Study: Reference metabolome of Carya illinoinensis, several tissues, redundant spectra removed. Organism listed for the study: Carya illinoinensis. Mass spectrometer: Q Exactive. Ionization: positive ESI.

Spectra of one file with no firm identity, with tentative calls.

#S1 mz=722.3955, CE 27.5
55.055   123 [C4H7+]; 57.034   129 [C3H5O+]; 67.055   222 [C5H7+]; 79.055   233 [C6H7+]; 81.034   601 [C5H5O+]; 81.071   250 [C6H9+]; 83.086   151 [C6H11+]; 91.055   213 [C7H7+]; 93.070   298 [C7H9+]; 95.050   216 [C6H7O+]; 95.086   228 [C7H11+]; 105.070   151 [C8H9+]; 107.050   139 [C7H7O+]; 107.086   183 [C8H11+]; 119.086   178 [C9H11+]; 121.101   137 [C9H13+]; 135.117   289 [C10H15+]; 145.101   185 [C11H13+]; 163.112   427 [C11H15O+]; 193.122   196 [C12H17O2+]; 211.133   126 [C12H19O3+]; 227.128   432 [C12H19O4+]; 267.159   797 [C15H23O4+]; 283.154   612 [C15H23O5+]; 285.169   97 [C15H25O5+]; 475.269   1000; 493.279   149; 525.306   157 [C28H45O9+]
What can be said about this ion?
Tentative composition C34H60NO15+.

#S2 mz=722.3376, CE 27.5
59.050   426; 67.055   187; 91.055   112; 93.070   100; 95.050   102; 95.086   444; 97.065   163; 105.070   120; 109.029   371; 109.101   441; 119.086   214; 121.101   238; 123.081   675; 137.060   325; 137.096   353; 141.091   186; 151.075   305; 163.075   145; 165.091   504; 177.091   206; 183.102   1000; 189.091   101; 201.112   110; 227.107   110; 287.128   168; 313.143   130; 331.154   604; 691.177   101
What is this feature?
Ranked ion formulas (unconfirmed): C36H52NO14+ 0.51. If right, neutral C36H48O14, [M+NH4]+. Assuming C36H52NO14+: assigned ions: 331.154 C19H23O5+, 313.143 C19H21O4+, 287.128 C17H19O4+, 227.107 C15H15O2+, 201.112 C10H17O4+, 189.091 C12H13O2+, 183.102 C10H15O3+, 177.091 C11H13O2+, 165.091 C10H13O2+, 163.075 C10H11O2+, 151.075 C9H11O2+, 141.091 C8H13O2+, 137.096 C9H13O+, 137.060 C8H9O2+, 123.081 C8H11O+, 121.101 C9H13+, 119.086 C9H11+, 109.101 C8H13+, 109.029 C6H5O2+, 105.070 C8H9+, 97.065 C6H9O+, 95.086 C7H11+, 95.050 C6H7O+, 93.070 C7H9+, 91.055 C7H7+, 67.055 C5H7+, 59.050 C3H7O+.

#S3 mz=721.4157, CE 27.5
55.055   429 [C4H7+]; 67.055   773 [C5H7+]; 69.034   266 [C4H5O+]; 69.071   308 [C5H9+]; 79.055   752 [C6H7+]; 81.034   1000 [C5H5O+]; 81.071   836 [C6H9+]; 83.050   274 [C5H7O+]; 83.086   333 [C6H11+]; 91.055   737 [C7H7+]; 93.070   648 [C7H9+]; 95.050   414 [C6H7O+]; 95.086   409 [C7H11+]; 105.070   663 [C8H9+]; 107.086   402 [C8H11+]; 119.086   488 [C9H11+]; 131.086   322 [C10H11+]; 133.101   336 [C10H13+]; 147.117   309 [C11H15+]; 193.122   318 [C12H17O2+]; 211.132   392 [C12H19O3+]; 267.159   284 [C15H23O4+]; 275.201   725 [C18H27O2+]; 349.237   391 [C21H33O4+]; 474.293   273; 541.352   438 [C33H49O6+]; 559.361   284; 703.405   262 [C39H59O11+]
Best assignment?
C39H61O12+; most likely C39H60O12 as [M+H]+. No structure assigned.

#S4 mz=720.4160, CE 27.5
55.055   77 [C4H7+]; 57.034   74 [C3H5O+]; 67.055   220 [C5H7+]; 69.071   51 [C5H9+]; 79.055   297 [C6H7+]; 81.034   417 [C5H5O+]; 81.071   193 [C6H9+]; 83.050   59 [C5H7O+]; 83.086   89 [C6H11+]; 91.055   274 [C7H7+]; 93.070   282 [C7H9+]; 95.050   193 [C6H7O+]; 95.086   120 [C7H11+]; 105.070   208 [C8H9+]; 107.049   52 [C7H7O+]; 107.086   92 [C8H11+]; 119.086   133 [C9H11+]; 121.101   48 [C9H13+]; 129.070   109 [C10H9+]; 145.101   48 [C11H13+]; 147.117   159 [C11H15+]; 171.117   89 [C13H15+]; 193.122   87 [C12H17O2+]; 207.138   93 [C13H19O2+]; 267.159   356 [C15H23O4+]; 281.175   365 [C16H25O4+]; 473.290   1000; 474.294   51
What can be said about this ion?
Tentative composition C35H62NO14+.

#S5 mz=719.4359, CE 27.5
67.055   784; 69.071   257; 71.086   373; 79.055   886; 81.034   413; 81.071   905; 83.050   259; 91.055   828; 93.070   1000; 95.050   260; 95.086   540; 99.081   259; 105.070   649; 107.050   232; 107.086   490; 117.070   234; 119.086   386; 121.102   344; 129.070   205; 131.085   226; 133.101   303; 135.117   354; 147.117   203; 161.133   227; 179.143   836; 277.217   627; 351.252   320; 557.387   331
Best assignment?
By mass alone: 161.133 C12H17+, 147.117 C11H15+, 135.117 C10H15+, 133.101 C10H13+, 131.085 C10H11+, 129.070 C10H9+, 121.102 C9H13+, 119.086 C9H11+, 117.070 C9H9+, 107.086 C8H11+, 105.070 C8H9+, 99.081 C6H11O+, 95.086 C7H11+, 95.050 C6H7O+, 93.070 C7H9+.

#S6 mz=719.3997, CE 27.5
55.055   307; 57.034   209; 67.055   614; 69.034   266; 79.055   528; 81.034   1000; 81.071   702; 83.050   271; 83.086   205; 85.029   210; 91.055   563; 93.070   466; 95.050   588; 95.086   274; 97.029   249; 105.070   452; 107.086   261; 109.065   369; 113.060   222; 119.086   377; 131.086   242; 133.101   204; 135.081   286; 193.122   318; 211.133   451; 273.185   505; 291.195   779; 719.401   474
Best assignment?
By mass alone: 135.081 C9H11O+, 133.101 C10H13+, 131.086 C10H11+, 119.086 C9H11+, 113.060 C6H9O2+, 109.065 C7H9O+, 107.086 C8H11+, 105.070 C8H9+, 97.029 C5H5O2+, 95.086 C7H11+, 95.050 C6H7O+, 93.070 C7H9+.

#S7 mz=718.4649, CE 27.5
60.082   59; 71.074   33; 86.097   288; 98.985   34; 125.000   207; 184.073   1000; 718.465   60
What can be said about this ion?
Ranked ion formulas (unconfirmed): C37H69NO10P+ 0.71. If right, neutral C37H68NO10P, [M+H]+. Assuming C37H69NO10P+: fragment formulas: 184.073 C5H15NO4P+, 125.000 C2H6O4P+, 86.097 C5H12N+, 60.082 C3H10N+.

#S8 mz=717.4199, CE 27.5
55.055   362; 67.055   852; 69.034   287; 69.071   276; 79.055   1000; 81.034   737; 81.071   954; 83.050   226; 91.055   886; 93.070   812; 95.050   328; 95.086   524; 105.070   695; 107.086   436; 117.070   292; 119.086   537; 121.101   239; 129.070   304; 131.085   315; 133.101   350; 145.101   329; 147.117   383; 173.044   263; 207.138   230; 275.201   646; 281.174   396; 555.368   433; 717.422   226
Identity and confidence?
Precursor loses C6H10O5 to 555.368. By mass alone: 173.044 C7H9O5+, 147.117 C11H15+, 145.101 C11H13+, 133.101 C10H13+, 131.085 C10H11+, 129.070 C10H9+, 121.101 C9H13+, 119.086 C9H11+, 117.070 C9H9+, 107.086 C8H11+, 105.070 C8H9+, 95.086 C7H11+, 95.050 C6H7O+, 93.070 C7H9+, 91.055 C7H7+.

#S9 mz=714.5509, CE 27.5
55.055   60 [C4H7+]; 67.055   72 [C5H7+]; 69.071   71 [C5H9+]; 70.101   41; 79.055   47 [C6H7+]; 81.071   96 [C6H9+]; 82.066   53 [C5H8N+]; 83.086   43 [C6H11+]; 91.055   65 [C7H7+]; 93.070   63 [C7H9+]; 94.066   142 [C6H8N+]; 95.074   48; 95.086   73 [C7H11+]; 96.081   47 [C6H10N+]; 105.070   61 [C8H9+]; 119.086   57 [C9H11+]; 121.101   53 [C9H13+]; 133.101   39; 135.117   37; 245.226   44 [C18H29+]; 250.252   64; 262.253   1000 [C18H32N+]; 272.258   55 [C16H34NO2+]; 280.264   75 [C18H34NO+]; 504.474   52; 516.478   257 [C34H62NO2+]; 518.491   45; 534.488   155 [C34H64NO3+]
Best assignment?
Tentatively the lipid HexCer 34:2;O3 (C40H75NO9, [M+H]+).

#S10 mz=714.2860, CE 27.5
108.081   78 [C7H10N+]; 120.081   84 [C8H10N+]; 122.060   75 [C7H8NO+]; 136.076   101 [C8H10NO+]; 138.091   98 [C8H12NO+]; 150.091   89 [C9H12NO+]; 166.086   251 [C9H12NO2+]; 237.102   128 [C15H13N2O+]; 249.102   91 [C16H13N2O+]; 251.118   112 [C16H15N2O+]; 263.118   88 [C17H15N2O+]; 265.097   161 [C16H13N2O2+]; 267.113   96 [C16H15N2O2+]; 279.112   214 [C17H15N2O2+]; 283.108   85 [C16H15N2O3+]; 289.097   147 [C18H13N2O2+]; 293.092   73 [C17H13N2O3+]; 311.103   74 [C17H15N2O4+]; 335.102   242 [C19H15N2O4+]; 339.134   573 [C19H19N2O4+]; 353.113   108 [C19H17N2O5+]; 355.129   218 [C19H19N2O5+]; 367.129   504 [C20H19N2O5+]; 488.181   340 [C27H26N3O6+]; 506.192   212 [C27H28N3O7+]; 520.208   345 [C28H30N3O7+]; 650.234   149 [C33H36N3O11+]; 682.260   1000 [C34H40N3O12+]
Best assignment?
C35H44N3O13+; most likely C35H43N3O13 as [M+H]+. No structure assigned.

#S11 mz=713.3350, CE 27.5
61.029   46 [C2H5O2+]; 67.055   39 [C5H7+]; 69.034   34 [C4H5O+]; 69.071   37 [C5H9+]; 79.055   35 [C6H7+]; 81.034   50 [C5H5O+]; 81.070   42 [C6H9+]; 85.029   72 [C4H5O2+]; 91.055   43 [C7H7+]; 95.086   37 [C7H11+]; 97.029   51 [C5H5O2+]; 185.042   61 [C6H10NaO5+]; 243.083   43 [C9H16NaO6+]; 301.089   157 [C11H18NaO8+]; 315.105   39 [C12H20NaO8+]; 373.110   61 [C14H22NaO10+]; 383.169   43 [C17H28NaO8+]; 385.183   102 [C17H30NaO8+]; 443.188   73 [C19H32NaO10+]; 469.204   187 [C21H34NaO10+]; 485.196   44; 499.214   47 [C22H36NaO11+]; 528.216   64; 541.226   91 [C24H38NaO12+]; 569.250   37; 611.304   66 [C29H48NaO12+]; 612.311   61 [C29H49NaO12+•]; 713.335   1000 [precursor]
Best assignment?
Tentative composition C33H54NaO15+.

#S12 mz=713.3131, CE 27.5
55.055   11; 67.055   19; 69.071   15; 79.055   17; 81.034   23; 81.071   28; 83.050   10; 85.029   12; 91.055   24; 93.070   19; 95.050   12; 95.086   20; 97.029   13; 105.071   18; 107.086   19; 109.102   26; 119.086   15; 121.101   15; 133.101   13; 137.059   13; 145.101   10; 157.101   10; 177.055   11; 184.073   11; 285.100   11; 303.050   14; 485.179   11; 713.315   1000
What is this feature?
By mass alone: 157.101 C12H13+, 145.101 C11H13+, 133.101 C10H13+, 121.101 C9H13+, 119.086 C9H11+, 109.102 C8H13+, 97.029 C5H5O2+, 95.086 C7H11+, 95.050 C6H7O+.

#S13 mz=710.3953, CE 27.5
55.019   55 [C3H3O+]; 55.055   74 [C4H7+]; 57.034   80 [C3H5O+]; 67.055   284 [C5H7+]; 69.071   78 [C5H9+]; 79.055   132 [C6H7+]; 81.034   355 [C5H5O+]; 81.071   248 [C6H9+]; 83.050   82 [C5H7O+]; 83.086   88 [C6H11+]; 91.055   273 [C7H7+]; 93.070   166 [C7H9+]; 95.050   116 [C6H7O+]; 95.086   82 [C7H11+]; 105.070   233 [C8H9+]; 107.086   206 [C8H11+]; 109.102   343 [C8H13+]; 119.086   93 [C9H11+]; 123.117   69 [C9H15+]; 133.101   430 [C10H13+]; 151.112   203 [C10H15O+]; 193.122   148 [C12H17O2+]; 253.143   1000 [C14H21O4+]; 267.159   421 [C15H23O4+]; 271.154   252 [C14H23O5+]; 445.259   190; 463.269   561; 495.294   72
What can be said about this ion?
Tentative composition C33H60NO15+.

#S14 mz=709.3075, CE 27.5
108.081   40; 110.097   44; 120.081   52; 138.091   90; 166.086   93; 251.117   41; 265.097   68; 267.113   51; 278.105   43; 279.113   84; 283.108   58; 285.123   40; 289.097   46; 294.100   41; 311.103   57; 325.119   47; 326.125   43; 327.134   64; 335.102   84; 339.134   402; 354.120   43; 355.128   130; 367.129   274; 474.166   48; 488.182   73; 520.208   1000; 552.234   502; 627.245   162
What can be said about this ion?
By mass alone: 166.086 C9H12NO2+, 138.091 C8H12NO+, 120.081 C8H10N+. Ranked ion formulas (unconfirmed): C36H45N4O11+ 0.11.

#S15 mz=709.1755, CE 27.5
123.044   960 [C7H7O2+]; 135.044   515 [C8H7O2+]; 139.039   963 [C7H7O3+]; 147.044   260 [C9H7O2+]; 151.039   266 [C8H7O3+]; 153.018   322 [C7H5O4+]; 163.039   971 [C9H7O3+]; 179.034   719 [C9H7O4+]; 239.055   376 [C11H11O6+]; 257.067   234; 259.060   563 [C14H11O5+]; 273.039   1000 [C14H9O6+]; 283.024   286; 283.060   366 [C16H11O5+]; 297.038   179; 301.034   881 [C15H9O7+]; 301.071   489 [C16H13O6+]; 339.049   206 [C18H11O7+]; 341.065   310; 351.051   213 [C19H11O7+]; 359.076   574 [C18H15O8+]; 369.061   237 [C19H13O8+]; 377.087   213 [C18H17O9+]; 387.071   528 [C19H15O9+]; 411.108   477 [C22H19O8+]; 435.067   367; 521.107   594; 539.118   618 [C27H23O12+]
Best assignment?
Tentative composition C35H33O16+.

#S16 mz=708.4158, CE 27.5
55.055   197 [C4H7+]; 67.055   701 [C5H7+]; 71.050   250 [C4H7O+]; 79.055   347 [C6H7+]; 81.034   454 [C5H5O+]; 81.071   1000 [C6H9+]; 83.050   166 [C5H7O+]; 83.086   263 [C6H11+]; 85.029   239 [C4H5O2+]; 91.055   452 [C7H7+]; 93.070   284 [C7H9+]; 95.050   220 [C6H7O+]; 95.086   176 [C7H11+]; 105.070   315 [C8H9+]; 107.086   163 [C8H11+]; 119.086   179 [C9H11+]; 133.101   272 [C10H13+]; 193.122   324 [C12H17O2+]; 211.133   414 [C12H19O3+]; 267.159   269 [C15H23O4+]; 269.174   156 [C15H25O4+]; 285.170   260 [C15H25O5+]; 301.201   162 [C16H29O5+]; 435.274   307; 453.285   876 [C25H41O7+]; 461.290   438; 479.300   556; 511.328   613 [C28H47O8+]
Identity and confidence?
C34H62NO14+; most likely C34H58O14 as [M+NH4]+. No structure assigned.

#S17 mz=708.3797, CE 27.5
55.055   370 [C4H7+]; 57.034   325 [C3H5O+]; 67.055   513 [C5H7+]; 79.055   510 [C6H7+]; 81.034   937 [C5H5O+]; 81.071   502 [C6H9+]; 83.050   316 [C5H7O+]; 83.086   372 [C6H11+]; 85.029   320 [C4H5O2+]; 91.055   522 [C7H7+]; 93.070   370 [C7H9+]; 95.050   420 [C6H7O+]; 95.086   223 [C7H11+]; 105.070   303 [C8H9+]; 107.086   191 [C8H11+]; 111.081   198 [C7H11O+]; 119.086   278 [C9H11+]; 129.055   355 [C6H9O3+]; 131.086   200 [C10H11+]; 133.101   196 [C10H13+]; 147.117   230 [C11H15+]; 157.101   207 [C12H13+]; 193.122   784 [C12H17O2+]; 211.133   1000 [C12H19O3+]; 267.159   338 [C15H23O4+]; 285.170   704 [C15H25O5+]; 301.164   895 [C15H25O6+]; 511.290   714 [C27H43O9+]
What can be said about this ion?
C33H58NO15+; most likely C33H54O15 as [M+NH4]+. No structure assigned.

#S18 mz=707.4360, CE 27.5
55.055   269 [C4H7+]; 67.055   1000 [C5H7+]; 69.034   197 [C4H5O+]; 69.071   272 [C5H9+]; 71.050   331 [C4H7O+]; 79.055   583 [C6H7+]; 81.034   379 [C5H5O+]; 81.071   647 [C6H9+]; 91.055   610 [C7H7+]; 93.070   567 [C7H9+]; 95.086   489 [C7H11+]; 97.029   166 [C5H5O2+]; 105.070   524 [C8H9+]; 107.086   343 [C8H11+]; 109.102   498 [C8H13+]; 117.070   231 [C9H9+]; 119.086   496 [C9H11+]; 121.101   281 [C9H13+]; 131.086   353 [C10H11+]; 133.101   375 [C10H13+]; 135.117   204 [C10H15+]; 143.086   181 [C11H11+]; 145.101   337 [C11H13+]; 147.117   225 [C11H15+]; 159.117   214 [C12H15+]; 487.341   192; 489.357   514 [C30H49O5+]; 513.357   432 [C32H49O5+]
Identity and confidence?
Tentative composition C39H63O11+.

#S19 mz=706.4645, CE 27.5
60.082   63 [C3H10N+]; 71.074   31; 86.097   303 [C5H12N+]; 98.985   28; 104.107   24; 125.000   201 [C2H6O4P+]; 184.073   1000 [C5H15NO4P+]; 706.465   55 [precursor]
What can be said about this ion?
Composition C36H69NO10P+; not identified further. Class: Glycerophospholipids.
